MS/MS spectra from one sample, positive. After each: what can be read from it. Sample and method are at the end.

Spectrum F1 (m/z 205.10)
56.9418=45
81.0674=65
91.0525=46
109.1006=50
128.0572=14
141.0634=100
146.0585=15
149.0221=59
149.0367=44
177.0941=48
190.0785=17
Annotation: Likely inorganic or metal-containing ion. This scan alone may not settle the call. Estimated probability 0.78. Retention time: 11.6 min.

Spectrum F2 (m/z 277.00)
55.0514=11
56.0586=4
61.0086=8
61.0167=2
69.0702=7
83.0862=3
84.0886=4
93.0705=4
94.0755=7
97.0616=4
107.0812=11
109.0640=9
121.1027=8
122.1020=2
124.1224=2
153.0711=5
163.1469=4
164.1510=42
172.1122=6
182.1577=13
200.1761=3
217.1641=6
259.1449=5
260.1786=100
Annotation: Likely inorganic or metal-containing ion. This scan alone may not settle the call. Estimated probability 0.78. Retention time: 11.6 min.

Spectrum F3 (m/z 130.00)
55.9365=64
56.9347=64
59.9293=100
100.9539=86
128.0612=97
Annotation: Likely inorganic or metal-containing ion. This scan alone may not settle the call. Estimated probability 0.78. Retention time: 11.6 min.

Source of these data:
Source: Mus musculus
Instrument: ABI Sciex 5600 TripleTOF
Study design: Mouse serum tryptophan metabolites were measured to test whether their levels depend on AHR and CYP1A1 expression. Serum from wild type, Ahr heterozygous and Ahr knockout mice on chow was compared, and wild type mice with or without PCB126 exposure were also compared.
Material: serum
Genotype: Ahr knockout (Ahr-/-)
Treatment: none (chow diet)
Sample: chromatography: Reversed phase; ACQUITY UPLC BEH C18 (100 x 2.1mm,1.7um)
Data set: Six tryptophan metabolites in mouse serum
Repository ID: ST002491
